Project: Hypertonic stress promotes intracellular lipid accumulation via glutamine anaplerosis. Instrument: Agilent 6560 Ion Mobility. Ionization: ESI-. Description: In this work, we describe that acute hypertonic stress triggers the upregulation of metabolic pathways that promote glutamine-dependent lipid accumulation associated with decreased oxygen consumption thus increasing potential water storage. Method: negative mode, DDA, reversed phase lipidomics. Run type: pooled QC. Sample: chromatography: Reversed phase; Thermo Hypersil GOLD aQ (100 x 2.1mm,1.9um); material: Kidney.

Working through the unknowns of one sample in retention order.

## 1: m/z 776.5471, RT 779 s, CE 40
top [above 60% of base peak] | 253.2169 [C16H29O2-]	255.2321 [C16H31O2-]	281.2472 [C18H33O2-]	283.2633 [C18H35O2-]	329.2505
high [25-60%] | 256.2362	282.2497	309.2786 [C20H37O2-]	310.2794	421.2737 [C28H37O3-]
mid [5-25%] | 152.9949 [C3H6O5P-]	206.0579 [C7H13NO4P-]	254.2226	446.3015 [C23H45NO5P-]	464.3084	492.2775	502.9803	716.5115	732.6960
low [below 5%] | 254.0846	282.7308	465.3264
-> A weak lead: PE 34:1, C39H76NO8P, [M+CH3COO]-. (p = 0.58)

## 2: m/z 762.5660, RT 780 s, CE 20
top [above 60% of base peak] | 702.5414 [C39H77NO7P-]
mid [5-25%] | 143.0693	227.1982	253.2156 [C16H29O2-]	254.2195	255.2334	256.2384	420.2543	492.3519	703.5474
low [below 5%] | 328.2343	390.2135	405.2447	419.2582	571.9978	657.4843	673.4769	674.4763	676.4802	702.4669	703.4797	703.8726
-> Likely formula C40H80NO7P ([M+HCOO]-, ion C41H81NO9P-). Class: Glycerophospholipids. (p = 0.92)

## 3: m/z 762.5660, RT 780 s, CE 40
top [above 60% of base peak] | 227.2006 [C14H27O2-]	253.2166 [C16H29O2-]
high [25-60%] | 255.2335
mid [5-25%] | 152.9937	228.2034	250.9741	254.2210	256.2308	283.2607	284.2658	392.9732	446.3044	449.3208	474.3255	492.3491	702.5648
low [below 5%] | 227.8176	281.2235	281.2427	409.2357	464.3145	465.3250
-> Likely formula C40H80NO7P ([M+HCOO]-, ion C41H81NO9P-). Class: Glycerophospholipids. This scan alone may not settle the call. (p = 0.85)

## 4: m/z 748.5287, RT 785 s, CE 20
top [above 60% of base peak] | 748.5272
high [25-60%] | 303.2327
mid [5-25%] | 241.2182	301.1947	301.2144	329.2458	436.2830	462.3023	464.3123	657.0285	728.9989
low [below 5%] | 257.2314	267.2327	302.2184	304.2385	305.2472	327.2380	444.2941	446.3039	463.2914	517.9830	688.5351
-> Composition C43H75NO7P-; not identified further. This scan alone may not settle the call.

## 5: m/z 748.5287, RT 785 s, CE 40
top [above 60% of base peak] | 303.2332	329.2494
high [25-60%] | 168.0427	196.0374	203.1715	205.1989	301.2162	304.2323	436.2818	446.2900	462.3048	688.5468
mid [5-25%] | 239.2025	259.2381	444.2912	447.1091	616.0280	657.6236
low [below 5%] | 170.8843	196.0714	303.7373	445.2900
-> Probably PE O-38:6, C43H76NO7P, as [M-H]-.

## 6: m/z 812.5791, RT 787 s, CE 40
top [above 60% of base peak] | 303.2319 [C20H31O2-]
mid [5-25%] | 283.2668	304.2406	377.2372	466.3278 [C23H49NO6P-]
low [below 5%] | 259.2425	279.2335	281.2472	303.3388	395.2551	448.3242	753.5657
-> A weak lead: PC O-36:4, C44H82NO7P, [M+HCOO]-. (p = 0.57)

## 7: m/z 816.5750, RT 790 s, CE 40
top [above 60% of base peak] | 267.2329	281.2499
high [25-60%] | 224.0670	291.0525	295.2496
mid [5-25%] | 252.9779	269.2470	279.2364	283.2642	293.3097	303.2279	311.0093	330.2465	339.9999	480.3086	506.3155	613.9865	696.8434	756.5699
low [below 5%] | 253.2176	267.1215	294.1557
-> Composition C44H83NO10P-; not identified further.

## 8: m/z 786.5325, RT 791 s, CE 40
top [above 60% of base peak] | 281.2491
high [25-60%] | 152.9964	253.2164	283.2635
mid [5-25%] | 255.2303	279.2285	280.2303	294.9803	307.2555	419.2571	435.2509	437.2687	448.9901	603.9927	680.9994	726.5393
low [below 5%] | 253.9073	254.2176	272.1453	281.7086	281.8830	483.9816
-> Composition C42H77NO10P-; not identified further.
